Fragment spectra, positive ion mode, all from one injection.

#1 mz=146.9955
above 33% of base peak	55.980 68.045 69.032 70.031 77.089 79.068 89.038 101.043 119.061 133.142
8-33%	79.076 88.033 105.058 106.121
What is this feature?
Reads as inorganic or metal-containing ion. A better scan would help confirm this. Estimated probability 0.78. Retention 0.5 min.

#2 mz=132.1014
above 33% of base peak	58.066 [C3H8N+ (C3H6O2 lost)]
8-33%	55.934 59.071 72.937
below 8%	53.042 55.042 56.943 57.033 [C3H5O+ (C3H9NO lost)] 59.930 60.080 63.996 70.944 70.980
Annotation?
Ion C6H14NO2+, likely [M+H]+ of C6H13NO2; structure open. Likely class: Carboxylic acids and derivatives. Estimated probability 0.72. Retention 0.6 min.

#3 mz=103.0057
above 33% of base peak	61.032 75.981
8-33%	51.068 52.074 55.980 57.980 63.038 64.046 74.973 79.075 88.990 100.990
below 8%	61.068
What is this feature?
Reads as inorganic or metal-containing ion. A better scan would help confirm this. Estimated probability 0.77. Retention 0.6 min.

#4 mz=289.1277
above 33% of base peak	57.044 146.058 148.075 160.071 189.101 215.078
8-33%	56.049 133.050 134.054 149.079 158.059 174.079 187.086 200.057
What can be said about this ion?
Low-mass fragments fit 57.044 C2H5N2+, 56.049 C3H6N+. Retention 0.8 min.

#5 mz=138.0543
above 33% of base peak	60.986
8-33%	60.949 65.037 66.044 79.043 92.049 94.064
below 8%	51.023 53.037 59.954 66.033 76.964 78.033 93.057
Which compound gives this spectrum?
The ion is C7H8NO2+. Some main peaks are unassigned, so the spectrum may be mixed. Retention 0.9 min.

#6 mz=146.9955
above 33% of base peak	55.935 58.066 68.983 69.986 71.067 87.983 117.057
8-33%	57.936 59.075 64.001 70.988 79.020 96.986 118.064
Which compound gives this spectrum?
Reads as inorganic or metal-containing ion. A better scan would help confirm this. Estimated probability 0.78. Retention 0.9 min.

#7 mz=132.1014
above 33% of base peak	58.065 [C3H8N+ (C3H6O2 lost)]
8-33%	55.933 59.072
below 8%	51.022 51.939 56.945 60.069 65.036 69.957 72.941 92.049 100.934 102.956 117.054
What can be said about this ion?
Ion C6H14NO2+, likely [M+H]+ of C6H13NO2; structure open. Estimated probability 0.72. Retention 1.0 min.

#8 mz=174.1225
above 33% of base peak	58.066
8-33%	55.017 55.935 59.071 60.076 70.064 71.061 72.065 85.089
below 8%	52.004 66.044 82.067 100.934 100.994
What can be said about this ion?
Low-mass fragments fit 71.061 C3H7N2+, 70.064 C4H8N+, 58.066 C3H8N+, 55.017 C3H3O+. Retention 1.9 min.

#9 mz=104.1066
above 33% of base peak	58.067 [C3H8N+ dimethyliminium]
8-33%	50.017 52.030 74.924
below 8%	56.946 58.944 60.078 60.987 66.049 71.072 75.928 90.988
Best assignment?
Likely Choline, C[N+](C)(C)CCO (C5H14NO, [M]+). Likely class: Organonitrogen compounds. A better scan would help confirm this. Estimated probability 0.84. Retention 2.0 min.
Ranked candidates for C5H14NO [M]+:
- Choline, C[N+](C)(C)CCO 0.84
- none of these 0.16

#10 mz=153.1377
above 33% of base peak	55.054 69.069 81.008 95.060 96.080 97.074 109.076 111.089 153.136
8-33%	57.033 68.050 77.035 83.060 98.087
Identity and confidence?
The ion is C9H17N2+. Some main peaks are unassigned, so the spectrum may be mixed. Retention 2.0 min.

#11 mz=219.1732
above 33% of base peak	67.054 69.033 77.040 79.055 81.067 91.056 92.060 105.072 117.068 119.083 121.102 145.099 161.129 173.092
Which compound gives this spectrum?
The ion is C15H23O+. Some main peaks are unassigned, so the spectrum may be mixed. Retention 2.2 min.

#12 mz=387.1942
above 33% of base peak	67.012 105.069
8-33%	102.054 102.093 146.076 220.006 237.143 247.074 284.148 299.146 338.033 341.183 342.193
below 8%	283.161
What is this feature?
Low-mass fragments fit 102.054 C4H8NO2+. Retention 2.5 min.

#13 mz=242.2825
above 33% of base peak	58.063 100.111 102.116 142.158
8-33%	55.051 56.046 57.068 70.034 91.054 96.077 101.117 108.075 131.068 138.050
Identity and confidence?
Ion formula probably C16H36N+. Some main peaks are unassigned, so the spectrum may be mixed. Retention 2.5 min.

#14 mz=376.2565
above 33% of base peak	57.070 [C4H9+]
8-33%	58.074 125.073 209.126
below 8%	126.063 208.141 219.130 260.156 275.178 276.184 292.209 293.197 302.186 303.187
What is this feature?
Likely CC(C)(C)C(=O)Nc1cc(NC(=O)C(C)(C)C)cc(NC(=O)C(C)(C)C)c1 (C21H33N3O3, [M+H]+). A better scan would help confirm this. Estimated probability 0.70. Retention 2.7 min.
Ranked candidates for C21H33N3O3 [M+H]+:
- CC(C)(C)C(=O)Nc1cc(NC(=O)C(C)(C)C)cc(NC(=O)C(C)(C)C)c1 0.70
- none of these 0.30

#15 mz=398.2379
above 33% of base peak	398.241 [precursor]
8-33%	115.122 [C6H15N2+] 121.996
below 8%	147.994 156.086 313.183 322.119 339.195 [C20H28NaO3+ (CH5N3 lost)]
Annotation?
[M+Na]+ of C21H33N3O3; best candidate, uncertain: CC(C)(C)C(=O)Nc1cc(NC(=O)C(C)(C)C)cc(NC(=O)C(C)(C)C)c1. This ion alone may not settle the call. Estimated probability 0.63. Retention 2.7 min.

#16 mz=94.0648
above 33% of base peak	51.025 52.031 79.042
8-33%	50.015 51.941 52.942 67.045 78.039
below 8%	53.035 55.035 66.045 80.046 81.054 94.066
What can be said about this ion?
Ion formula probably C6H8N+. Possibly formed in the source. Estimated probability 0.89. Retention 2.9 min.

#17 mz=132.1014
above 33% of base peak	58.066 [C3H8N+ (C3H6O2 lost)]
8-33%	59.070 60.081 [C3H10N+ (C3H4O2 lost)]
below 8%	56.047 67.961 76.934 87.927 104.971 118.067
What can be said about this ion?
Ion C6H14NO2+, likely [M+H]+ of C6H13NO2; structure open. A better scan would help confirm this. Estimated probability 0.83. Retention 2.9 min.
Ranked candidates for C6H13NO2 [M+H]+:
- Alanine betaine, CC(C(=O)[O-])[N+](C)(C)C 0.23
- none of these 0.77

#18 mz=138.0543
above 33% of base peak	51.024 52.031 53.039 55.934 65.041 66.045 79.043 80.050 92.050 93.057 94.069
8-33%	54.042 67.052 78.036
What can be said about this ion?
The ion is C7H8NO2+. A better scan would help confirm this. Some main peaks are unassigned, so the spectrum may be mixed. Retention 3.1 min.

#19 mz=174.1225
above 33% of base peak	58.065 [C3H8N+]
8-33%	59.073 60.081 [C3H10N+] 71.014 [C3H3O2+] 71.059 [C3H7N2+] 74.035 82.063 87.042
below 8%	57.033 [C3H5O+] 67.041 83.015 91.055 105.053 133.087
Identity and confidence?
Ion formula probably C7H16N3O2+. Estimated probability 0.83. Retention 3.1 min.

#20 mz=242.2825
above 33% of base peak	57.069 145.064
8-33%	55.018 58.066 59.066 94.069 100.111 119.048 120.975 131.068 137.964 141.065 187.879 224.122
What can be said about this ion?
Ion formula probably C16H36N+. Some main peaks are unassigned, so the spectrum may be mixed. Retention 3.2 min.

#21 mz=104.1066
above 33% of base peak	58.064 [C3H8N+ dimethyliminium]
8-33%	50.986 51.024 56.046 59.071 60.080 [C3H10N+ protonated trimethylamine] 77.036 79.041
below 8%	57.924 62.012 74.919 75.930 87.928
Which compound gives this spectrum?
Likely Choline, C[N+](C)(C)CCO (C5H14NO, [M]+). A better scan would help confirm this. Estimated probability 0.86. Retention 3.3 min.
Ranked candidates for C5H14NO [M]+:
- Choline, C[N+](C)(C)CCO 0.86
- none of these 0.14

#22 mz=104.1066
above 33% of base peak	58.066 [C3H8N+ (C2H6O lost)]
8-33%	60.081 [C3H10N+ (C2H4O lost)] 77.035
Annotation?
The ion is C5H14NO+. Estimated probability 1.00. Retention 3.4 min.

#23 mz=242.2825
above 33% of base peak	57.070 [C4H9+]
8-33%	123.076 130.064 141.351
below 8%	71.227 81.442
What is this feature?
The ion is C16H36N+. Estimated probability 1.00. Retention 3.5 min.

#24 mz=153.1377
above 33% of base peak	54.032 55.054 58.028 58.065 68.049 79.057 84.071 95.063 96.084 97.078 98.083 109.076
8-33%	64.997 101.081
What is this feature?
The ion is C9H17N2+. Retention 3.5 min.

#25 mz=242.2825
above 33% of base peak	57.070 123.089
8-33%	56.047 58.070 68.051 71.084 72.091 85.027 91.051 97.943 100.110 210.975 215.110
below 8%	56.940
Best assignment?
Ion formula probably C16H36N+. Some main peaks are unassigned, so the spectrum may be mixed. Retention 3.6 min.

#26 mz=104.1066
above 33% of base peak	58.066 [C3H8N+ (C2H6O lost)]
8-33%	74.919 74.930
below 8%	58.363 60.203
Which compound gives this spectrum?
The ion is C5H14NO+. Estimated probability 0.98. Retention 3.7 min.

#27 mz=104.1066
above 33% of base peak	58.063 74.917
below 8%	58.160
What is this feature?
The ion is C5H14NO+. A better scan would help confirm this. Some main peaks are unassigned, so the spectrum may be mixed. Retention 3.7 min.

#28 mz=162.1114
above 33% of base peak	58.066 [C3H8N+]
8-33%	59.073 61.028 [C2H5O2+] 71.016 77.040 [C6H5+ (CH11NO3 lost)] 85.026 100.930 103.954 116.965 117.069
below 8%	51.023 [C4H3+] 56.964 60.077 76.937
Best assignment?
Ion formula probably C7H16NO3+. Estimated probability 0.76. Retention 3.8 min.

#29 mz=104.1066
above 33% of base peak	58.066 [C3H8N+ (C2H6O lost)]
8-33%	51.021 59.067 74.920 100.940
below 8%	50.016 61.086 75.928
Which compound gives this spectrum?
The ion is C5H14NO+. A better scan would help confirm this. Estimated probability 0.98. Retention 3.8 min.

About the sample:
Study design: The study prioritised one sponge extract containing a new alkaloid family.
Run type: standard
Method: UPLC-QTOF MS/MS, Agilent 6545
Project: Marine Specimens Lab
